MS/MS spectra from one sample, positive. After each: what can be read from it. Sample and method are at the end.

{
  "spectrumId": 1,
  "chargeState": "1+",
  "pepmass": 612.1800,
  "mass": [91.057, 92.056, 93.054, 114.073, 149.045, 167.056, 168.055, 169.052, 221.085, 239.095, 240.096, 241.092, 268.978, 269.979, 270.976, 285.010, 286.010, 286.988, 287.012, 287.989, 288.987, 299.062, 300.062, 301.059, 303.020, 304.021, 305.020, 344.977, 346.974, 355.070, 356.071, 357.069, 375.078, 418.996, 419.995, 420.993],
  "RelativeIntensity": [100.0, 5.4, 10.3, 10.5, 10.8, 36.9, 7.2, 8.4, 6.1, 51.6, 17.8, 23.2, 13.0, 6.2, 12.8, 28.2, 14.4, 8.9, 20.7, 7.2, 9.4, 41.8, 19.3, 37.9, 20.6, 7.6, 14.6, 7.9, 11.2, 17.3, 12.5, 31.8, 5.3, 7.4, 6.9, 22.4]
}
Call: Likely siloxane background ion. A better scan would help confirm this. (p = 0.93). Retention time: 1354 s.

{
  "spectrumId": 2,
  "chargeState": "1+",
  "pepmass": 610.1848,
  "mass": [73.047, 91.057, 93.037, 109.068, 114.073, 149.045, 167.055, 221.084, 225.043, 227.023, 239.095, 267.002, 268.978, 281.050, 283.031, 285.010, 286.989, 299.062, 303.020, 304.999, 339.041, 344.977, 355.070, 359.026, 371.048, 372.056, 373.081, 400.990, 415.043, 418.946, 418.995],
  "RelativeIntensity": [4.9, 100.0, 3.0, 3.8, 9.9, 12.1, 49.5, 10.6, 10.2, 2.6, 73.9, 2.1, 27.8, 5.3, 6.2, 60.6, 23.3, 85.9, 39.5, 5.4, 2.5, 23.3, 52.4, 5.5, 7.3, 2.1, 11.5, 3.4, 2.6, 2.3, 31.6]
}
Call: Likely siloxane background ion. (p = 0.95). Retention time: 1351 s.

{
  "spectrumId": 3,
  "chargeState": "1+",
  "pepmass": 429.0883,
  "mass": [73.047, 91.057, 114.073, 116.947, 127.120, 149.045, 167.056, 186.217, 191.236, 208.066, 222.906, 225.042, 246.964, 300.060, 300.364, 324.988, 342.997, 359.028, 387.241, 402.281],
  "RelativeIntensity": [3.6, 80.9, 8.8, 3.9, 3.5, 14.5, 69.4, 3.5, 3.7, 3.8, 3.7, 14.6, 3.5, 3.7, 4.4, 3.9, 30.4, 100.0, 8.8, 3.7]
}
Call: Likely siloxane background ion. (p = 0.95). Retention time: 1338 s.

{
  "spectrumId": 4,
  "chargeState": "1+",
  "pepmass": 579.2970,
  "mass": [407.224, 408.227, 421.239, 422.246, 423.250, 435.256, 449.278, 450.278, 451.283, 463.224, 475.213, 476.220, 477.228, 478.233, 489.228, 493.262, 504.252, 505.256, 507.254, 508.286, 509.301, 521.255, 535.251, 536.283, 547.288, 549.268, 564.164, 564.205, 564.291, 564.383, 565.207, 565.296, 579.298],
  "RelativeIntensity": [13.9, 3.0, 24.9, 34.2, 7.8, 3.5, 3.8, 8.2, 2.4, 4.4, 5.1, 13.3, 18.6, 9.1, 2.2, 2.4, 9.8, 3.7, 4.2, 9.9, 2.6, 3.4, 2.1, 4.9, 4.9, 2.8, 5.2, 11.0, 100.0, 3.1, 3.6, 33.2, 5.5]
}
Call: Ion formula C35H39N4O4+; adduct and structure open. A better scan would help confirm this. Retention time: 1352 s.

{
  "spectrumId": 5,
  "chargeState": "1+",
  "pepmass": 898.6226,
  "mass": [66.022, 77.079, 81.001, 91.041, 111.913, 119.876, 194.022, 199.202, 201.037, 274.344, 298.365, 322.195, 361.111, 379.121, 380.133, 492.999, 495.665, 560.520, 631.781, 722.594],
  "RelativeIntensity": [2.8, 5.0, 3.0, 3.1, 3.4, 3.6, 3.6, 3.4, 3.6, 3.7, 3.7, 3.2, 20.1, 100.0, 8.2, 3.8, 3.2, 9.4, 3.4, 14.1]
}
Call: A weak lead: Hex2Cer 35:1;O2, C47H89NO13, [M+Na]+. (p = 0.63). Retention time: 1356 s.
Peak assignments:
  361.111 C13H22NaO10+
  379.121 C13H24NaO11+
  380.133 C18H22NO8+
  722.594 C43H80NO7+

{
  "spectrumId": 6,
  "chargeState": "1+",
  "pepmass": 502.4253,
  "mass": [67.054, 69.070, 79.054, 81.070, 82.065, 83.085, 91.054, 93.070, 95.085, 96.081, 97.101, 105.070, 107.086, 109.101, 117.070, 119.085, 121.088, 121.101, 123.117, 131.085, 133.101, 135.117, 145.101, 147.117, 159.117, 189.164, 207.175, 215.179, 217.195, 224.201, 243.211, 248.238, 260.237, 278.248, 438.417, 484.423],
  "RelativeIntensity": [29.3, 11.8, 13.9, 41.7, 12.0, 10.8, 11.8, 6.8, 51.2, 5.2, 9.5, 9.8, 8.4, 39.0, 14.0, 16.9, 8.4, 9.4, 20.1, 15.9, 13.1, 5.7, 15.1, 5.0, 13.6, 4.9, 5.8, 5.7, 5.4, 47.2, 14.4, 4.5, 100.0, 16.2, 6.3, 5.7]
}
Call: Ion formula probably C32H56NO3+. (p = 0.81). Retention time: 1318 s.
Peak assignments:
  67.054 C5H7+
  69.070 C5H9+
  79.054 C6H7+
  81.070 C6H9+
  82.065 C5H8N+
  83.085 C6H11+
  91.054 C7H7+
  93.070 C7H9+
  95.085 C7H11+
  96.081 C6H10N+
  97.101 C7H13+
  105.070 C8H9+
  107.086 C8H11+
  109.101 C8H13+
  117.070 C9H9+
  119.085 C9H11+
  121.101 C9H13+
  123.117 C9H15+
  131.085 C10H11+
  133.101 C10H13+
  135.117 C10H15+
  145.101 C11H13+
  147.117 C11H15+
  159.117 C12H15+
  189.164 C14H21+
  207.175 C14H23O+
  215.179 C16H23+
  217.195 C16H25+
  224.201 C14H26NO+
  243.211 C18H27+
  260.237 C18H30N+
  278.248 C18H32NO+

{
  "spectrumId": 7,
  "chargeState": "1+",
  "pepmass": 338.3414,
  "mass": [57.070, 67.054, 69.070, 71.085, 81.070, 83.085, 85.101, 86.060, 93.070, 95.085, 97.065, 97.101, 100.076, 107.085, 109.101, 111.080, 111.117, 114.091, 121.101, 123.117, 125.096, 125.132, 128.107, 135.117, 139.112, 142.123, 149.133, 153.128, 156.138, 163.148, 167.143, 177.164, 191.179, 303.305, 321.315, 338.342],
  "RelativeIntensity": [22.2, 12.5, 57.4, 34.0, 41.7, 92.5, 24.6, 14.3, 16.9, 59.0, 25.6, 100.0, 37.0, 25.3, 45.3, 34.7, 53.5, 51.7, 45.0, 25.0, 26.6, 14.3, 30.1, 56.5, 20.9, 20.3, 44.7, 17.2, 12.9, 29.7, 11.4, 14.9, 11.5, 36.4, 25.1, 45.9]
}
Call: C22H44NO+; most likely C22H43NO as [M+H]+. No structure assigned. Class: Fatty Acyls. (p = 0.96). Retention time: 1329 s.
Peak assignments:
  57.070 C4H9+
  67.054 C5H7+
  69.070 C5H9+
  71.085 C5H11+
  81.070 C6H9+
  83.085 C6H11+
  85.101 C6H13+
  86.060 C4H8NO+
  93.070 C7H9+
  95.085 C7H11+
  97.065 C6H9O+
  97.101 C7H13+
  100.076 C5H10NO+
  107.085 C8H11+
  109.101 C8H13+
  111.080 C7H11O+
  111.117 C8H15+
  114.091 C6H12NO+
  121.101 C9H13+
  123.117 C9H15+
  125.096 C8H13O+
  125.132 C9H17+
  128.107 C7H14NO+
  135.117 C10H15+
  139.112 C9H15O+
  142.123 C8H16NO+
  149.133 C11H17+
  153.128 C10H17O+
  156.138 C9H18NO+
  163.148 C12H19+
  167.143 C11H19O+
  177.164 C13H21+
  303.305 C22H39+ loss of H2O + NH3
  321.315 C22H41O+ loss of NH3
  338.342 C22H44NO+ precursor

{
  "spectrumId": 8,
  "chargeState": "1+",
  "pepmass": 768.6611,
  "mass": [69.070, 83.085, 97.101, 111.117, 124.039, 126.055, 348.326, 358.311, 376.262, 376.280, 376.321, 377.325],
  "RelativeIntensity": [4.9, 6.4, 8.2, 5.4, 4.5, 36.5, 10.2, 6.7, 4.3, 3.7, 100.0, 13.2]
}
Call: Ion formula probably C48H86N3O4+. (p = 0.57). Retention time: 1364 s.
Peak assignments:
  69.070 C5H9+
  83.085 C6H11+
  97.101 C7H13+
  111.117 C8H15+
  124.039 C6H6NO2+
  126.055 C6H8NO2+
  348.326 C23H42NO+
  358.311 C24H40NO+
  376.321 C24H42NO2+

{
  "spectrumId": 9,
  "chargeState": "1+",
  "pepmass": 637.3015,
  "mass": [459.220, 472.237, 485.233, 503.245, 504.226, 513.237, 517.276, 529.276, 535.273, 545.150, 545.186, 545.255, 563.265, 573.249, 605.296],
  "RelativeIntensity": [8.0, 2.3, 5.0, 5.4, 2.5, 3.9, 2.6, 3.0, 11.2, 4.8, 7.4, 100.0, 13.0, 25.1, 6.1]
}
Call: C37H41N4O6+; most likely C37H40N4O6 as [M+H]+. No structure assigned. Class: Tetrapyrroles and derivatives. A better scan would help confirm this. (p = 0.91). Retention time: 1318 s.
Peak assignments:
  503.245 C32H31N4O2+
  545.255 C34H33N4O3+ loss of C3H8O3
  563.265 C34H35N4O4+ loss of C3H6O2
  573.249 C35H33N4O4+ loss of C2H8O2
Possible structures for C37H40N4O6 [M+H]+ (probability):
  0.07 C=Cc1c(C)c2cc3nc(c(CC(=O)OC)c4[nH]c(cc5nc(cc1[nH]2)C(C)=C5CC)c(C)c4C(=O)OC)C(CCC(=O)OC)=C3C (in silico)
  0.03 C=Cc1cc2cc3[nH]c(cc4nc(cc5nc(cc1[nH]2)C(C)=C5CCC(=O)OC)C(CCC(=O)OC)=C4C)c(C)c3CCC(=O)OC
  0.90 not listed

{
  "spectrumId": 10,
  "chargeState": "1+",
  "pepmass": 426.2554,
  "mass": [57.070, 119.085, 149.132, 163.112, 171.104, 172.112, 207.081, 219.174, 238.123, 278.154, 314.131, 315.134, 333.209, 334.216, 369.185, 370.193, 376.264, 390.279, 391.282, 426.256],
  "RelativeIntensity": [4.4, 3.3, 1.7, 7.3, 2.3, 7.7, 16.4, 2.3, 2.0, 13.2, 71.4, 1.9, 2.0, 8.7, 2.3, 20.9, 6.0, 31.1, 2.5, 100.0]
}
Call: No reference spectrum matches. Candidate ion formulas, none certain: C27H37ClNO+ (score 0.36, explains 91%). Neutral losses: HCl to 390.279, C4H8 to 370.193. Low-mass fragments fit 172.112 C12H14N+, 163.112 C11H15O+. Retention time: 1323 s.

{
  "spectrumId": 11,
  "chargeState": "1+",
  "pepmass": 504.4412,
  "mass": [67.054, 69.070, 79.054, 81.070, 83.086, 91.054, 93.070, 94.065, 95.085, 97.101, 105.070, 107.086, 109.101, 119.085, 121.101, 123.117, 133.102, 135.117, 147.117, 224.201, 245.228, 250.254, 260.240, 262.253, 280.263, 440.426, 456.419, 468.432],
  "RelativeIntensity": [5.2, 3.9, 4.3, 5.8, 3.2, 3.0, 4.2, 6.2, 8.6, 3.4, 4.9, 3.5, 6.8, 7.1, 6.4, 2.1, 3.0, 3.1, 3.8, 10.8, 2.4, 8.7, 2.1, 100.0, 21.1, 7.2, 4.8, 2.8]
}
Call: A weak lead: Cer 32:4;O2, C32H57NO3, [M+H]+. (p = 0.51). Retention time: 1340 s.
Peak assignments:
  67.054 C5H7+
  79.054 C6H7+
  81.070 C6H9+
  93.070 C7H9+
  94.065 C6H8N+
  95.085 C7H11+
  105.070 C8H9+
  109.101 C8H13+
  119.085 C9H11+
  121.101 C9H13+
  224.201 C14H26NO+
  250.254 C17H32N+
  262.253 C18H32N+
  280.263 C18H34NO+
  456.419 C31H54NO+ loss of CH4O2

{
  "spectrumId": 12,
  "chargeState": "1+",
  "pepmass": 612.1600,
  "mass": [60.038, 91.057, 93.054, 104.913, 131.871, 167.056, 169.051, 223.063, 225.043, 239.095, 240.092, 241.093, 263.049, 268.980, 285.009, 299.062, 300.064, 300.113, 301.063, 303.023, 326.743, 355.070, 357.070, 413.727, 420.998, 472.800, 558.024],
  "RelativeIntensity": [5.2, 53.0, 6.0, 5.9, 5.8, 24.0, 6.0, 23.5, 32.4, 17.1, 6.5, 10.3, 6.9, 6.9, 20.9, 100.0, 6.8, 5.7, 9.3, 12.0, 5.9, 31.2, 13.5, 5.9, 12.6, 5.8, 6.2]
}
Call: Likely siloxane background ion. (p = 0.95). Retention time: 1363 s.

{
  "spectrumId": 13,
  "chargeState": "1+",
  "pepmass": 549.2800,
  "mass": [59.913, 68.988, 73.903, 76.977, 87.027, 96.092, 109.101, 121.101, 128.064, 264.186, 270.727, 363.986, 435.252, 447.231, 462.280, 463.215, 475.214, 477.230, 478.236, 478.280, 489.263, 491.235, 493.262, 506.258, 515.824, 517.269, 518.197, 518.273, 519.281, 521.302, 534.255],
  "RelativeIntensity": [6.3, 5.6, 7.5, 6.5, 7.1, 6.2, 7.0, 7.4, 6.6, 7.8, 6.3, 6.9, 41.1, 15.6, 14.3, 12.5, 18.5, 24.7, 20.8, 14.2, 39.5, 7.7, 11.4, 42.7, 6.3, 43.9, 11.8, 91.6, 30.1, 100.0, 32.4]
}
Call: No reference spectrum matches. Formula: undetermined. Low-mass fragments fit 121.101 C9H13+, 109.101 C8H13+. Retention time: 1334 s.

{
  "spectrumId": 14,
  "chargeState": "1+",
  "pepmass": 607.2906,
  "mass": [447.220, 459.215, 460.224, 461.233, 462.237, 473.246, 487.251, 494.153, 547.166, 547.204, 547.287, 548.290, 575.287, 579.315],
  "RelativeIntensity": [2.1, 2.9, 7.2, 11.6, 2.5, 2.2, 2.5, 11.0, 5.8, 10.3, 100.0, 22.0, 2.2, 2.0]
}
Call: Ion formula probably C36H39N4O5+. A better scan would help confirm this. Retention time: 1322 s.

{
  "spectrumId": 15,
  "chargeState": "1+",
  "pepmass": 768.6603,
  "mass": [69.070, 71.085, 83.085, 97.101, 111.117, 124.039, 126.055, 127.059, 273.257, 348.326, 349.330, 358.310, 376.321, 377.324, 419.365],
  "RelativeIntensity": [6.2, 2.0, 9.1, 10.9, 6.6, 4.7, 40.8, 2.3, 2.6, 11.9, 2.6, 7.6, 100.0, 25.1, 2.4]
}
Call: Ion formula probably C48H86N3O4+. (p = 0.57). Retention time: 1324 s.
Peak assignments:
  69.070 C5H9+
  83.085 C6H11+
  97.101 C7H13+
  111.117 C8H15+
  124.039 C6H6NO2+
  126.055 C6H8NO2+
  348.326 C23H42NO+
  358.310 C24H40NO+
  376.321 C24H42NO2+

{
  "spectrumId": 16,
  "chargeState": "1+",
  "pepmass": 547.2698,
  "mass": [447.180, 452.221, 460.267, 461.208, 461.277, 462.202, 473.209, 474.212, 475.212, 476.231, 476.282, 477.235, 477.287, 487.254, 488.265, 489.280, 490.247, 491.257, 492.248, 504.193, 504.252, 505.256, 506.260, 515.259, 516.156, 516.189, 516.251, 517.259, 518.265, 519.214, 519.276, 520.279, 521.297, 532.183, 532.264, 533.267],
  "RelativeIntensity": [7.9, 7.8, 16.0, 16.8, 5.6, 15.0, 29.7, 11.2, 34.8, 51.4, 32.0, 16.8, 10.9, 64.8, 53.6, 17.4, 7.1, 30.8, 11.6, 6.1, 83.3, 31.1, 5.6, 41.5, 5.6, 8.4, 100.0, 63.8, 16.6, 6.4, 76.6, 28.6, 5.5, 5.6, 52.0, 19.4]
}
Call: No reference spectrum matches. Formula: undetermined. Neutral losses: CO to 519.276, CH2O to 517.259. Retention time: 1329 s.

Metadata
Source given for the study: environmental samples
Mass spectrometer: Q Exactive
Study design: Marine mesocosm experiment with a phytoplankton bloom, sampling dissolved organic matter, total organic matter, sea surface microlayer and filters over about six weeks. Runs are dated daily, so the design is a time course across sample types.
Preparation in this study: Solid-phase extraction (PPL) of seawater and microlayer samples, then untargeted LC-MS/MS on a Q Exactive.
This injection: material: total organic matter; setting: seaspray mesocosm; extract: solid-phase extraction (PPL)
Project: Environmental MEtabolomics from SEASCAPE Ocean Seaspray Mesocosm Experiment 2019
